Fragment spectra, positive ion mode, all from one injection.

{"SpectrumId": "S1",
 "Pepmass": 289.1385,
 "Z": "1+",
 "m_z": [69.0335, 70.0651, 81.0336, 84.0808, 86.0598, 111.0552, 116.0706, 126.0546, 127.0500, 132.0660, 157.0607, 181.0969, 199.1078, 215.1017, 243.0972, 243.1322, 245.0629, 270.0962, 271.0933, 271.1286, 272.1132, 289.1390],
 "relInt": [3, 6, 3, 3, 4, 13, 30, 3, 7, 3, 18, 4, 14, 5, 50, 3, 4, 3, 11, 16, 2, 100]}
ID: Ion formula probably C12H21N2O6+. Elutes at 0.7 min.
Fragment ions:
69.0335 = C4H5O+
70.0651 = C4H8N+
81.0336 = C5H5O+
84.0808 = C5H10N+
86.0598 = C4H8NO+
111.0552 = C5H7N2O+ (C7H14O5 lost)
116.0706 = C5H10NO2+ (C7H11NO4 lost)
126.0546 = C6H8NO2+ (C6H13NO4 lost)
127.0500 = C5H7N2O2+ (C7H14O4 lost)
132.0660 = C5H10NO3+ (C7H11NO3 lost)
157.0607 = C6H9N2O3+ (C6H12O3 lost)
181.0969 = C9H13N2O2+ (C3H8O4 lost)
199.1078 = C9H15N2O3+ (C3H6O3 lost)
215.1017 = C9H15N2O4+ (C3H6O2 lost)
243.0972 = C10H15N2O5+ (C2H6O lost)
271.1286 = C12H19N2O5+ (H2O lost)
272.1132 = C12H18NO6+ (NH3 lost)
289.1390 = precursor

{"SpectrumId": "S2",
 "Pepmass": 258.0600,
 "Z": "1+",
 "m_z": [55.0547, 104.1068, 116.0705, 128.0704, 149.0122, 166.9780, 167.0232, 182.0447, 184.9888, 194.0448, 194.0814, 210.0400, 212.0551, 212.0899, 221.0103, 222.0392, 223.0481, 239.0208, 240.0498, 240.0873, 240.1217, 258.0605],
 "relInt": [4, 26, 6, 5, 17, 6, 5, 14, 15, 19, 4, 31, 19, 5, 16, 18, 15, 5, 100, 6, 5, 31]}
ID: Ion C10H12NO7+, likely [M+H]+ of C10H11NO7; structure open. Elutes at 0.8 min.
Chance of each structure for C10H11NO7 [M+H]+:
3,4,5-trimethoxy-2-nitrobenzoic acid, COc1cc(C(=O)O)c([N+](=O)[O-])c(OC)c1OC 0.14
Nc1c(O)c(CC(=O)O)c(O)c(CC(=O)O)c1O 0.05
not listed 0.81
Fragment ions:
55.0547 = C4H7+
128.0704 = C6H10NO2+ (C4H2O5 lost)
182.0447 = C8H8NO4+ (C2H4O3 lost)
194.0448 = C9H8NO4+ (CH2O2 + H2O lost)
210.0400 = C9H8NO5+ (CH4O2 lost)
212.0551 = C9H10NO5+ (CH2O2 lost)
222.0392 = C10H8NO5+ (2 H2O lost)
223.0481 = C10H9NO5+•
240.0498 = C10H10NO6+ (H2O lost)
258.0605 = precursor

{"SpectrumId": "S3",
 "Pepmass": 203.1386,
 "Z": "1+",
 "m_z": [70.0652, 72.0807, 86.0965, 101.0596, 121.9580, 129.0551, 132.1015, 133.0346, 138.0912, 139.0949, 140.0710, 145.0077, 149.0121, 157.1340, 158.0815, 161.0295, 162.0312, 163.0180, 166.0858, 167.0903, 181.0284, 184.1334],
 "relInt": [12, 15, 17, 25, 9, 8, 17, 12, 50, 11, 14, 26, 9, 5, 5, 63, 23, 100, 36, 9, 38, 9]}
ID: The ion is C9H19N2O3+. This scan alone may not settle the call. Some main peaks are unassigned, so the spectrum may be mixed. Elutes at 2.3 min.

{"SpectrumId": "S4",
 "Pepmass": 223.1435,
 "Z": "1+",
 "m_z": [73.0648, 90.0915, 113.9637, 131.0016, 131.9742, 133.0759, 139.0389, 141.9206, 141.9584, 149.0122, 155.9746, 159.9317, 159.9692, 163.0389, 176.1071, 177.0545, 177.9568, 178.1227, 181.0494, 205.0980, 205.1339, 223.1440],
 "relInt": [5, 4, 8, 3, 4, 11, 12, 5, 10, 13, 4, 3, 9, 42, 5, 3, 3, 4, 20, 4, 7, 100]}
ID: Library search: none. No formula scored well. Neutral losses: H2O to 205.1339. Small ions: 133.0759 C8H9N2+, 90.0915 C4H12NO+, 73.0648 C4H9O+. Elutes at 2.5 min.

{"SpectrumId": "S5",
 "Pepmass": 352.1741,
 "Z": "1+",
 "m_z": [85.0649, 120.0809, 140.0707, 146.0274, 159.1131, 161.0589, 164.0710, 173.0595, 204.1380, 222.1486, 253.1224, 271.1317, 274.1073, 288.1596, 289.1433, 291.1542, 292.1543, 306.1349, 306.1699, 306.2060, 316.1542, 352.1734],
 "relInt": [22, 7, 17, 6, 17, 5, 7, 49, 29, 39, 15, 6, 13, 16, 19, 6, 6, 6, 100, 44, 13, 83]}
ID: Ion C18H26NO6+, likely [M+H]+ of C18H25NO6; structure open. Elutes at 3.1 min.
Fragment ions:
85.0649 = C5H9O+
120.0809 = C8H10N+
140.0707 = C7H10NO2+
161.0589 = C10H9O2+ (C8H17NO4 lost)
164.0710 = C9H10NO2+ (C9H16O4 lost)
173.0595 = C11H9O2+ (C7H17NO4 lost)
204.1380 = C13H18NO+ (C5H8O5 lost)
222.1486 = C13H20NO2+ (C5H6O4 lost)
253.1224 = C17H17O2+ (CH9NO4 lost)
271.1317 = C17H19O3+ (CH7NO3 lost)
274.1073 = C15H16NO4+ (C3H10O2 lost)
288.1596 = C17H22NO3+ (CH2O2 + H2O lost)
289.1433 = C17H21O4+ (CH5NO2 lost)
292.1543 = C16H22NO4+ (C2H4O2 lost)
306.1699 = C17H24NO4+ (CH2O2 lost)
316.1542 = C18H22NO4+ (2 H2O lost)
352.1734 = precursor

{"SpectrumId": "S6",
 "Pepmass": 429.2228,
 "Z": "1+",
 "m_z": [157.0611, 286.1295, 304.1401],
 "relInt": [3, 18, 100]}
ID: Ion formula probably C21H29N6O4+. Elutes at 3.7 min.
Fragment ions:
286.1295 = C14H16N5O2+ (C7H13NO2 lost)
304.1401 = C14H18N5O3+ (C7H11NO lost)

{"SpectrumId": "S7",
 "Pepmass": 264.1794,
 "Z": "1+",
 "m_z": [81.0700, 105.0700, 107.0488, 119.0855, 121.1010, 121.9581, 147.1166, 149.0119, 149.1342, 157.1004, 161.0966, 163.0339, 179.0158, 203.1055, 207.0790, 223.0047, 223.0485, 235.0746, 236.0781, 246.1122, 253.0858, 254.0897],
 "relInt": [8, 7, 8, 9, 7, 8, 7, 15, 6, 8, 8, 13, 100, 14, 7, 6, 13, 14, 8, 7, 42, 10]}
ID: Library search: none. No formula scored well. Small ions: 147.1166 C11H15+, 121.1010 C9H13+, 119.0855 C9H11+, 105.0700 C8H9+, 81.0700 C6H9+. Elutes at 3.8 min.

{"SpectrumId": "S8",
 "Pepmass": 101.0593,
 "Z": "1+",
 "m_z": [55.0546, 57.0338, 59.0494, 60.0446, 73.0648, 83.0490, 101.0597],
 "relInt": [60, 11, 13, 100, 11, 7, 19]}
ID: Ion C5H9O2+, likely [M+H]+ of C5H8O2; structure open. Elutes at 3.8 min.

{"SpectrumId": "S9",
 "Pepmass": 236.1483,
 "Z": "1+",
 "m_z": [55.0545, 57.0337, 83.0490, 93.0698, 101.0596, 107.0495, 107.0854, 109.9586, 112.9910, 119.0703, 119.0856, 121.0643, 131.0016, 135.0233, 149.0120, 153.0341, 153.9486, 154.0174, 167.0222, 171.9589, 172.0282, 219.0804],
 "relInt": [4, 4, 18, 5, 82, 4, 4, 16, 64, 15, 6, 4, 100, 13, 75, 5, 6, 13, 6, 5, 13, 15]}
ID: The ion is C10H22NO5+. This ion alone may not settle the call. Some main peaks are unassigned, so the spectrum may be mixed. Elutes at 3.8 min.

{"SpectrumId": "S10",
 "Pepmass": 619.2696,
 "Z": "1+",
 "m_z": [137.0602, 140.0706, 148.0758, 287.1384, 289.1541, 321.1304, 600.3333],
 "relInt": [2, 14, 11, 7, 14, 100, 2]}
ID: Ion formula probably C28H47N2O9S2+. This ion alone may not settle the call. Elutes at 3.8 min.
Fragment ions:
140.0706 = C7H10NO2+
148.0758 = C9H10NO+
287.1384 = C16H19N2O3+
289.1541 = C16H21N2O3+

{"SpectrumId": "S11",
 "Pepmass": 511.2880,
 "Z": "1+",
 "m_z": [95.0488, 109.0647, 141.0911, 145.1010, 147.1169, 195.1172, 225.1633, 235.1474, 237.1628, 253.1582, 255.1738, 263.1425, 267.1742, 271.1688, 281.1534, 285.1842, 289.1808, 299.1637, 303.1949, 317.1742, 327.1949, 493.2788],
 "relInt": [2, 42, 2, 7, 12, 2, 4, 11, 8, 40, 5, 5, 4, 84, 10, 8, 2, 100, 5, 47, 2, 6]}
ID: Ion formula probably C27H43O9+. This ion alone may not settle the call. Elutes at 3.8 min.
Fragment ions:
109.0647 = C7H9O+
145.1010 = C11H13+
147.1169 = C11H15+
225.1633 = C17H21+
235.1474 = C18H19+
237.1628 = C18H21+
253.1582 = C18H21O+
255.1738 = C18H23O+
263.1425 = C19H19O+
267.1742 = C19H23O+
271.1688 = C18H23O2+
281.1534 = C19H21O2+
285.1842 = C19H25O2+
303.1949 = C19H27O3+
317.1742 = C19H25O4+ (C8H18O5 lost)
493.2788 = C27H41O8+ (H2O lost)

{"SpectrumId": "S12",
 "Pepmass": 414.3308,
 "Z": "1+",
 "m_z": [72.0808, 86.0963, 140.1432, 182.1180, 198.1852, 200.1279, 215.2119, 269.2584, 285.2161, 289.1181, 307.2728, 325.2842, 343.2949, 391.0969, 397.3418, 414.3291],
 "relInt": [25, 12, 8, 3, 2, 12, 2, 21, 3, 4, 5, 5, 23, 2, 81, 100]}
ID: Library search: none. No formula scored well. Small ions: 140.1432 C9H18N+, 86.0963 C5H12N+, 72.0808 C4H10N+. Elutes at 3.9 min.

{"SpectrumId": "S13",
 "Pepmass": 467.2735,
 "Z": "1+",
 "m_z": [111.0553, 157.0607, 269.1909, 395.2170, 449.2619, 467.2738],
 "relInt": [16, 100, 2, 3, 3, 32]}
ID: The ion is C27H40NaO5+. This ion alone may not settle the call. Some main peaks are unassigned, so the spectrum may be mixed. Elutes at 4.1 min.

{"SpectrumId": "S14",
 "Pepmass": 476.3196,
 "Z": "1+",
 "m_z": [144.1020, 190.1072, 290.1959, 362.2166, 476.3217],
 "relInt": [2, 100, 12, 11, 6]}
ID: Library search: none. Ranked ion formulas (unconfirmed): C24H46NO8+, score 0.89. Under C24H46NO8+: fragments: 362.2166 C17H32NO7+, 290.1959 C14H28NO5+, 190.1072 C8H16NO4+. Elutes at 4.2 min.

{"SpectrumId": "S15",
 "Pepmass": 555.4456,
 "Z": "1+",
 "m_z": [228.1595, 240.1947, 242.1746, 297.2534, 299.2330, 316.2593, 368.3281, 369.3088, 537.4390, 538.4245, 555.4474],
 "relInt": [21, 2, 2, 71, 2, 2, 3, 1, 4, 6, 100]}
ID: Ion C30H59N4O5+, likely [M+H]+ of C30H58N4O5; structure open. Class: Fatty Acyls. This scan alone may not settle the call. Elutes at 4.3 min.
Chance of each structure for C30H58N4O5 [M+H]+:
CC(=O)NCCCCNCCCCCN(CCCCNC(C)=O)C(=O)CCCCCCCCCCCC(=O)O (in silico) 0.10
CC(=O)NCCCCNCCCCCNC(=O)CCCCCNC(=O)CCCCCCCCCCCC(=O)O (in silico) 0.03
not listed 0.87
Fragment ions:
228.1595 = C12H22NO3+
297.2534 = C17H33N2O2+
537.4390 = C30H57N4O4+ (H2O lost)
555.4474 = precursor

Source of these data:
Organism: Equus quagga boehmi
Mass spectrometer: Q Exactive
Preparation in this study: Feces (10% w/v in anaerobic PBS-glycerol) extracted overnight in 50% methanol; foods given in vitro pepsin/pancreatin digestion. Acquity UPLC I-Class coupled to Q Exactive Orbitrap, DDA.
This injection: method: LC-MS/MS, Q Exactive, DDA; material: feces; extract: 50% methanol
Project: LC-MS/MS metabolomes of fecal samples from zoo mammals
Tags: Feces
MassIVE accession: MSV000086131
